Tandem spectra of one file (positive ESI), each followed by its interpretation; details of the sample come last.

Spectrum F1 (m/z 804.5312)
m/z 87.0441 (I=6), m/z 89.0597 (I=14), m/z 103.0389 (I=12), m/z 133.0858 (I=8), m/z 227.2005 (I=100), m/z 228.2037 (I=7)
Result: Tentatively CCCCCCCCCCCC(=O)OCCOCCOCCOCCOCCOCCOCCOCCOCCOCCOCCOCCOCC(=O)O or a related isomer (C38H74O16, [M+NH4]+). (p = 0.64). It comes off at 6.6 min.
Chance of each structure for C38H74O16 [M+NH4]+: CCCCCCCCCCCC(=O)OCCOCCOCCOCCOCCOCCOCCOCCOCCOCCOCCOCCOCC(=O)O 0.64; none of these 0.36
Annotated peaks: 227.2005: C14H27O2+; 103.0389: C4H7O3+; 89.0597: C4H9O2+; 87.0441: C4H7O2+

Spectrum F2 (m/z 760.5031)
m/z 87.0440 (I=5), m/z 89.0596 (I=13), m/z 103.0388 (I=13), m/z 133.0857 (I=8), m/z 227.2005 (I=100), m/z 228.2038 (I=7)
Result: Tentatively CCCCCCCCCCCC(=O)OCCOCCOCCOCCOCCOCCOCCOCCOCCOCCOCCOCC(=O)O or a related isomer (C36H70O15, [M+NH4]+). (p = 0.67). It comes off at 6.6 min.
Chance of each structure for C36H70O15 [M+NH4]+: CCCCCCCCCCCC(=O)OCCOCCOCCOCCOCCOCCOCCOCCOCCOCCOCCOCC(=O)O 0.67; none of these 0.33
Annotated peaks: 227.2005: C14H27O2+; 103.0388: C4H7O3+; 89.0596: C4H9O2+; 87.0440: C4H7O2+

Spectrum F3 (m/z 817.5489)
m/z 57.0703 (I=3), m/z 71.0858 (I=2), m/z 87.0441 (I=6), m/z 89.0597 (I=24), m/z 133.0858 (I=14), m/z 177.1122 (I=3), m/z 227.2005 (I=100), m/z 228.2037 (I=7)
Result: Tentatively CCCCCCCCCCCC(=O)OCCOCCOCCOCCOCCOCCOCCOCCOCCOCCOCCOCCOCCOCCO or a related isomer (C40H80O16, [M+H]+). (p = 0.66). It comes off at 6.5 min.
Chance of each structure for C40H80O16 [M+H]+: CCCCCCCCCCCC(=O)OCCOCCOCCOCCOCCOCCOCCOCCOCCOCCOCCOCCOCCOCCO 0.66; none of these 0.34
Annotated peaks: 227.2005: C14H27O2+; 89.0597: C4H9O2+; 87.0441: C4H7O2+

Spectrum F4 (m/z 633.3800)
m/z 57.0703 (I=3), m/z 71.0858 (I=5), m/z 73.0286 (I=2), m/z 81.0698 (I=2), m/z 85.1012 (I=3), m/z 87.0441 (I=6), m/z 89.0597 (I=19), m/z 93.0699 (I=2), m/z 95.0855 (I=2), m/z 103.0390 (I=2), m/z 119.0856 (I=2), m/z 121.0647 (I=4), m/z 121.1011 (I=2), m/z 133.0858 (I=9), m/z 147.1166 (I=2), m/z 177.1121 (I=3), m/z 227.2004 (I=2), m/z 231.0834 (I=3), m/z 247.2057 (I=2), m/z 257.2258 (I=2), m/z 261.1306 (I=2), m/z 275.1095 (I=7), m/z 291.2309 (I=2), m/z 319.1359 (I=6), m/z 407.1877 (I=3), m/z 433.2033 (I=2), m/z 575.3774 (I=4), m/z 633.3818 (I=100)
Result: Tentatively CCCCCCCCCCCC(=O)OCCOCCOCCOCCOCCOCCOCCOCCOCC(=O)O or a related isomer (C30H58O12, [M+Na]+). Another ion of the same compound would help confirm this. (p = 0.62). It comes off at 6.6 min.
Annotated peaks: 633.3818: precursor; 433.2033: C18H34NaO10+; 407.1877: C16H32NaO10+; 319.1359: C12H24NaO8+; 275.1095: C10H20NaO7+; 261.1306: C10H22NaO6+; 257.2258: C19H29+; 247.2057: C17H27O+; 231.0834: C8H16NaO6+; 227.2004: C14H27O2+; 177.1121: C8H17O4+; 147.1166: C11H15+; 121.1011: C9H13+; 121.0647: C8H9O+; 119.0856: C9H11+; 103.0390: C4H7O3+; 95.0855: C7H11+; 93.0699: C7H9+; 89.0597: C4H9O2+; 87.0441: C4H7O2+; 85.1012: C6H13+; 81.0698: C6H9+; 73.0286: C3H5O2+; 71.0858: C5H11+; 57.0703: C4H9+

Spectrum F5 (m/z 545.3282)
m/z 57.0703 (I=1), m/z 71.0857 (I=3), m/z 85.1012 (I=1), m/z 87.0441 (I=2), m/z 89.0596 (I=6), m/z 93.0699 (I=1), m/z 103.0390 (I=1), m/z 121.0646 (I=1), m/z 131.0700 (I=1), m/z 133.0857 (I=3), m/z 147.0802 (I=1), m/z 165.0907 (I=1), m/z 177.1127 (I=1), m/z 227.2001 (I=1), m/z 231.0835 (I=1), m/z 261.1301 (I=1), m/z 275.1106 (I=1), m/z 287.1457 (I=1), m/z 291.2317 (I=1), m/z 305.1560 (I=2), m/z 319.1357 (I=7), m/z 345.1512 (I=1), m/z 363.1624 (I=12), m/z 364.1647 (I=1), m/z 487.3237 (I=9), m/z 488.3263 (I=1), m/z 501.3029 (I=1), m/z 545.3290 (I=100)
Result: Tentatively CCCCCCCCCCCC(=O)OCCOCCOCCOCCOCCOCCOCC(=O)O or a related isomer (C26H50O10, [M+Na]+). (p = 0.66). It comes off at 6.6 min.
Chance of each structure for C26H50O10 [M+Na]+: CCCCCCCCCCCC(=O)OCCOCCOCCOCCOCCOCCOCC(=O)O 0.66; none of these 0.34
Annotated peaks: 545.3290: precursor; 363.1624: C14H28NaO9+ (loss of C12H22O); 345.1512: C14H26NaO8+; 319.1357: C12H24NaO8+; 305.1560: C12H26NaO7+; 291.2317: C19H31O2+; 287.1457: C12H24NaO6+; 275.1106: C10H20NaO7+; 261.1301: C10H22NaO6+; 231.0835: C8H16NaO6+; 227.2001: C14H27O2+; 177.1127: C8H17O4+; 165.0907: C10H13O2+; 147.0802: C10H11O+; 131.0700: C6H11O3+; 121.0646: C8H9O+; 103.0390: C4H7O3+; 93.0699: C7H9+; 89.0596: C4H9O2+; 87.0441: C4H7O2+; 85.1012: C6H13+; 71.0857: C5H11+; 57.0703: C4H9+

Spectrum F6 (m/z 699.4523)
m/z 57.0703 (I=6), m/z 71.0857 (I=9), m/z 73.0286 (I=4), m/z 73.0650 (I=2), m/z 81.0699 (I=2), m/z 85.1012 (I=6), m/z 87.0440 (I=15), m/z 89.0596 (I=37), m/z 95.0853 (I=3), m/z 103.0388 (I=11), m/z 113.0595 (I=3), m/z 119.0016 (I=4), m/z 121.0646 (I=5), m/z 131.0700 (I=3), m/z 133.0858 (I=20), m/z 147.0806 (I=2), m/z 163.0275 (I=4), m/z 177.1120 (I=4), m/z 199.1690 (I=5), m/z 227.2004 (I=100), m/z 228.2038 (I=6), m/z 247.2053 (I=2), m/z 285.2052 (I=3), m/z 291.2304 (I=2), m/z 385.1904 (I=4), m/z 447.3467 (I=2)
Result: Tentatively CCCCCCCCCCCC(=O)OCCOCCOCCOCCOCCOCCOCCOCCOCCOCCOCC(=O)O or a related isomer (C34H66O14, [M+H]+). (p = 0.50). It comes off at 6.6 min.
Chance of each structure for C34H66O14 [M+H]+: CCCCCCCCCCCC(=O)OCCOCCOCCOCCOCCOCCOCCOCCOCCOCCOCC(=O)O 0.50; none of these 0.50
Annotated peaks: 227.2004: C14H27O2+; 199.1690: C12H23O2+; 177.1120: C8H17O4+; 121.0646: C8H9O+; 103.0388: C4H7O3+; 89.0596: C4H9O2+; 87.0440: C4H7O2+; 85.1012: C6H13+; 71.0857: C5H11+; 57.0703: C4H9+

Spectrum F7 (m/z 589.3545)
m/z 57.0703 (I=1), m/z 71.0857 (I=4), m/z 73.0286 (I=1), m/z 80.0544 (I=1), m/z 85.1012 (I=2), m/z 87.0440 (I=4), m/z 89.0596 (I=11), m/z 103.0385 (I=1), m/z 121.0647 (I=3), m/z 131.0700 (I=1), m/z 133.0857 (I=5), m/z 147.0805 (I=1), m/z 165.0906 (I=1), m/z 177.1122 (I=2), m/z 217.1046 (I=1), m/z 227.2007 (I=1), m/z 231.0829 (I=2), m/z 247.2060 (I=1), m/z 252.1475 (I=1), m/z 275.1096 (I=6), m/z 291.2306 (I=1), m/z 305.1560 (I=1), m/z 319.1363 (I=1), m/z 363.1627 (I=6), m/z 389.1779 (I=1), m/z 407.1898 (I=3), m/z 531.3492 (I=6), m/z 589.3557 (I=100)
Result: C28H54NaO11+; most likely C28H54O11 as [M+Na]+. No structure assigned. (p = 0.81). It comes off at 6.6 min.
Chance of each structure for C28H54O11 [M+Na]+: CCCCCCCCCCCC(=O)OCCOCCOCCOCCOCCOCCOCCOCC(=O)O 0.22; none of these 0.78
Annotated peaks: 589.3557: precursor; 389.1779: C16H30NaO9+; 319.1363: C12H24NaO8+; 305.1560: C12H26NaO7+; 275.1096: C10H20NaO7+; 247.2060: C17H27O+; 231.0829: C8H16NaO6+; 227.2007: C14H27O2+; 217.1046: C8H18NaO5+; 177.1122: C8H17O4+; 165.0906: C10H13O2+; 147.0805: C10H11O+; 131.0700: C6H11O3+; 121.0647: C8H9O+; 103.0385: C4H7O3+; 89.0596: C4H9O2+; 87.0440: C4H7O2+; 85.1012: C6H13+; 73.0286: C3H5O2+; 71.0857: C5H11+; 57.0703: C4H9+

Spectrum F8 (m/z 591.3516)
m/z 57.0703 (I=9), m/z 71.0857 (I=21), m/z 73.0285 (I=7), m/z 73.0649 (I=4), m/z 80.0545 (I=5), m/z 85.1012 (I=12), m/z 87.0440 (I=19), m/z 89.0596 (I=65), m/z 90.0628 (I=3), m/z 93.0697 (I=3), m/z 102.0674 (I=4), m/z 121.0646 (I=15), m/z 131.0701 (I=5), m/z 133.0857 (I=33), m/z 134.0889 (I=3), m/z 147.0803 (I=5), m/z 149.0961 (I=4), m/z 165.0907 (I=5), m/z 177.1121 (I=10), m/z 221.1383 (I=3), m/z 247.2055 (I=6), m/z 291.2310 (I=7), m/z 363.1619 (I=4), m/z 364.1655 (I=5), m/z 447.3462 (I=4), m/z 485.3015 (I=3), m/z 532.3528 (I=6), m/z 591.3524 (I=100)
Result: Tentative composition C28H54NaO11+. The selected precursor is its M+2 isotope peak. (p = 0.67). It comes off at 6.6 min.

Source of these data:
Source: Homo sapiens
Acquired on: Q Exactive
Study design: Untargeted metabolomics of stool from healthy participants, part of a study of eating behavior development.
Extract: ethanol-water (9:1)
Material: stool
Clinical group: healthy
Method: C18 RP-UHPLC, Q Exactive, positive mode
Data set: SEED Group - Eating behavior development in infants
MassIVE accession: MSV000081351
